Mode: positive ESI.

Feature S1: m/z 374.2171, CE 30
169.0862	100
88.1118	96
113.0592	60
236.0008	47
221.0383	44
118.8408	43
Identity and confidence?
Tentative composition C18H32NO7+. This scan alone may not settle the call. The spectrum may be mixed. RT 186 s.
Assigned peaks: 169.0862: C9H13O3+; 113.0592: C6H9O2+; 88.1118: C5H14N+

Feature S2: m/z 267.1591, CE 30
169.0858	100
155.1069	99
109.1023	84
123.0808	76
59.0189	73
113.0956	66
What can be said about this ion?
Tentative composition C15H23O4+. The spectrum may be mixed. RT 186 s.
Possible structures for C15H22O4 [M+H]+ (probability): 0.10 Leptospermone, CC(C)CC(=O)C1C(=O)C(C)(C)C(=O)C(C)(C)C1=O; 0.90 other
Assigned peaks: 169.0858: C9H13O3+ loss of C6H10O; 155.1069: C9H15O2+; 123.0808: C8H11O+; 113.0956: C7H13O+

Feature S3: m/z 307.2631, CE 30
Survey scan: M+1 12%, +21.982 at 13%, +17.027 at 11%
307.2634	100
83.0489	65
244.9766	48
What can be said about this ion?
Composition C20H35O2+; not identified further. This scan alone may not settle the call. RT 186 s.
Assigned peaks: 307.2634: precursor; 83.0489: C5H7O+

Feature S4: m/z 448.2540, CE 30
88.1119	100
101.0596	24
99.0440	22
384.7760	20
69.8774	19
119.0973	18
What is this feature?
By mass alone: 101.0596 C5H9O2+, 99.0440 C5H7O2+, 88.1119 C5H14N+. The spectrum may be mixed. RT 186 s.

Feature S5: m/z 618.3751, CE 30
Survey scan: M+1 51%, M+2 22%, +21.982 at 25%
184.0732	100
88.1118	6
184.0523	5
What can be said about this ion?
Tentative composition C31H57NO9P+. RT 186 s.
Assigned peaks: 184.0732: C5H15NO4P+; 88.1118: C5H14N+

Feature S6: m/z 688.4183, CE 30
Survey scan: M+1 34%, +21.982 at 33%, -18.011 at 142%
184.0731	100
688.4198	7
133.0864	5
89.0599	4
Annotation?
Likely formula C35H62NO10P ([M+H]+, ion C35H63NO10P+). RT 186 s.
Assigned peaks: 688.4198: precursor; 184.0731: C5H15NO4P+

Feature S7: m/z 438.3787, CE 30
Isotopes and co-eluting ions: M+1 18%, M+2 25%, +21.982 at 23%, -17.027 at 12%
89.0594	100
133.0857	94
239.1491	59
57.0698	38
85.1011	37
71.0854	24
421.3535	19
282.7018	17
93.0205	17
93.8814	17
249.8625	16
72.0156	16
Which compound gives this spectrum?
[M+NH4]+ of C23H48O6; a weak lead is 2-[2-[2-[2-(2-tridecoxyethoxy)ethoxy]ethoxy]ethoxy]ethanol, CCCCCCCCCCCCCOCCOCCOCCOCCOCCO or something close to it. RT 187 s.
Possible structures for C23H48O6 [M+NH4]+ (probability): 0.44 2-[2-[2-[2-(2-tridecoxyethoxy)ethoxy]ethoxy]ethoxy]ethanol, CCCCCCCCCCCCCOCCOCCOCCOCCOCCO; 0.56 other
Assigned peaks: 239.1491: C10H23O6+; 85.1011: C6H13+; 71.0854: C5H11+; 57.0698: C4H9+

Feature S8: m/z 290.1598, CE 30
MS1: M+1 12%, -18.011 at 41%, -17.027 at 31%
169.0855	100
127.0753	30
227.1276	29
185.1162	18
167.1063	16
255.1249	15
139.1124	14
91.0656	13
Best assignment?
Likely formula C13H20O6 ([M+NH4]+, ion C13H24NO6+). RT 187 s.
Assigned peaks: 227.1276: C12H19O4+ loss of CH5NO2; 185.1162: C10H17O3+; 169.0855: C9H13O3+; 167.1063: C10H15O2+; 139.1124: C9H15O+; 127.0753: C7H11O2+

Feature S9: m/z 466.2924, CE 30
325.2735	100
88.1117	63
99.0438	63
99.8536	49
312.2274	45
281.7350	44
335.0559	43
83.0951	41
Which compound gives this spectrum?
Tentative composition C22H45NO7P+. The spectrum may be mixed. RT 187 s.
Assigned peaks: 325.2735: C20H37O3+; 99.0438: C5H7O2+; 88.1117: C5H14N+

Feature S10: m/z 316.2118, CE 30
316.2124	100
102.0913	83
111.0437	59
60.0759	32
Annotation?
Tentative composition C16H30NO5+. The spectrum may be mixed. RT 187 s.
Assigned peaks: 316.2124: precursor; 111.0437: C6H7O2+; 102.0913: C5H12NO+

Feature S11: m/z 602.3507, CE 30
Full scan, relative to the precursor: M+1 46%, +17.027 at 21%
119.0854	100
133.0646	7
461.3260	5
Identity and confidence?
Tentative formulas, best first: C34H52NO6S+ (87% of fragment height). By mass alone: 119.0854 C9H11+. RT 188 s.

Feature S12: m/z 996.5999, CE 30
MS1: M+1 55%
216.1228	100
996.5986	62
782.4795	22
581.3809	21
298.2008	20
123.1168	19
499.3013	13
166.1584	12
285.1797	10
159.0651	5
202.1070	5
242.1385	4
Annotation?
By mass alone: 166.1584 C11H20N+, 159.0651 C7H11O4+, 123.1168 C9H15+. RT 188 s.

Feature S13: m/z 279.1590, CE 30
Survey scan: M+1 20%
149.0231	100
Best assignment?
Likely formula C16H22O4 ([M+H]+, ion C16H23O4+). RT 188 s.
Possible structures for C16H22O4 [M+H]+ (probability): 0.32 Dibutyl phthalate, CCCCOC(=O)c1ccccc1C(=O)OCCCC; 0.07 Butyl isobutyl phthalate, CCCCOC(=O)c1ccccc1C(=O)OCC(C)C; 0.05 Octyl hydrogen phthalate, CCCCCCCCOC(=O)c1ccccc1C(=O)O; 0.04 Diisobutyl phthalate, CC(C)COC(=O)c1ccccc1C(=O)OCC(C)C; 0.52 other
Assigned peaks: 149.0231: C8H5O3+

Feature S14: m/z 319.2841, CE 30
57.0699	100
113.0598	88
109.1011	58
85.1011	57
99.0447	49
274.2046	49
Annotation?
Tentative composition C18H39O4+. The spectrum may be mixed. RT 189 s.
Assigned peaks: 113.0598: C6H9O2+; 109.1011: C8H13+; 99.0447: C5H7O2+; 85.1011: C6H13+; 57.0699: C4H9+

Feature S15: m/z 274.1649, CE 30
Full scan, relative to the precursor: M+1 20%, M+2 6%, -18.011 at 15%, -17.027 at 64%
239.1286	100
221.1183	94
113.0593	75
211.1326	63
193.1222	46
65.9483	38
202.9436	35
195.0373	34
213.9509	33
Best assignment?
Composition C13H24NO5+; not identified further. This scan alone may not settle the call. RT 189 s.

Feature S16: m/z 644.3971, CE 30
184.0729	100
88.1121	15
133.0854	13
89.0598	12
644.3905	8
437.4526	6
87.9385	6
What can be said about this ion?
Tentative formulas, best first: C31H59NNaO11+ (81% of fragment height). By mass alone: 133.0854 C6H13O3+, 89.0598 C4H9O2+, 88.1121 C5H14N+. The spectrum may be mixed. RT 189 s.

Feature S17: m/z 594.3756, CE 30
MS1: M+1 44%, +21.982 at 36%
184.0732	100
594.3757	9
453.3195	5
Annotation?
Probably PC 21:1;O, C29H56NO9P, as [M+H]+. RT 189 s.
Assigned peaks: 594.3757: precursor; 453.3195: C26H45O6+; 184.0732: C5H15NO4P+

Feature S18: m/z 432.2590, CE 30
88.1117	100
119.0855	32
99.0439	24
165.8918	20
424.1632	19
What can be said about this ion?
By mass alone: 119.0855 C9H11+, 99.0439 C5H7O2+, 88.1117 C5H14N+. The spectrum may be mixed. RT 189 s.

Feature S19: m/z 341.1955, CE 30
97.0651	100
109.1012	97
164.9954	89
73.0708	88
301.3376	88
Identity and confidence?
Tentative composition C18H29O6+. This scan alone may not settle the call. The spectrum may be mixed. RT 189 s.

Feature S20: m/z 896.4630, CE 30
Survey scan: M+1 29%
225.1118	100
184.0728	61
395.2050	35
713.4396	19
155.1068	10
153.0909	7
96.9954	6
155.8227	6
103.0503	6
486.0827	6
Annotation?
By mass alone: 155.1068 C9H15O2+, 153.0909 C9H13O2+, 103.0503 C3H7N2O2+. RT 189 s.

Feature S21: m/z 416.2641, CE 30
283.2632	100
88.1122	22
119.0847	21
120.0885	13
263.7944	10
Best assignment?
By mass alone: 88.1122 C5H14N+. The spectrum may be mixed. RT 189 s.

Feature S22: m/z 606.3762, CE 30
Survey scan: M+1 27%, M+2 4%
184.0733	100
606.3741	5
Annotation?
Tentatively the lipid PC 22:2;O (C30H56NO9P, [M+H]+). RT 190 s.
Assigned peaks: 606.3741: precursor; 184.0733: C5H15NO4P+

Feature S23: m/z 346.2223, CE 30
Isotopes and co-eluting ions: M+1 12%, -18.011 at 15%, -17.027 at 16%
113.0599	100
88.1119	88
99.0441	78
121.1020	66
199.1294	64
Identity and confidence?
Tentative composition C17H32NO6+. This scan alone may not settle the call. RT 190 s.
Assigned peaks: 113.0599: C6H9O2+; 99.0441: C5H7O2+; 88.1119: C5H14N+

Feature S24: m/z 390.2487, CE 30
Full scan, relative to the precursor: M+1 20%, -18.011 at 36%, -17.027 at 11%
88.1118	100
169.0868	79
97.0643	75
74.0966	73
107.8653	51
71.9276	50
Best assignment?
Tentative composition C19H36NO7+. This scan alone may not settle the call. RT 190 s.
Assigned peaks: 97.0643: C6H9O+; 88.1118: C5H14N+; 74.0966: C4H12N+

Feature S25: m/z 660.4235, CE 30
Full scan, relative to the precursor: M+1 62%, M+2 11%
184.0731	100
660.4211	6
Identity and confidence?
Tentatively the lipid PS 28:1 (C34H64NO10P, [M+H-H2O]+). This scan alone may not settle the call. RT 190 s.
Assigned peaks: 660.4211: precursor; 184.0731: C5H15NO4P+

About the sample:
Sample origin: Caenorhabditis elegans
MS platform: Thermo Orbitrap ID-X Tribrid
Run details: genotype: osm-8(dr170) mutant; method: positive mode lipidomics, C18; material: whole worms (day 1 adults); time: day 1 adult; medium: NGM plates with OP50, 51 mM NaCl; chromatography: Reversed phase; Thermo Accucore Vanquish C18+ UHPLC (100 x 2.1mm, 1.5um)
Dataset: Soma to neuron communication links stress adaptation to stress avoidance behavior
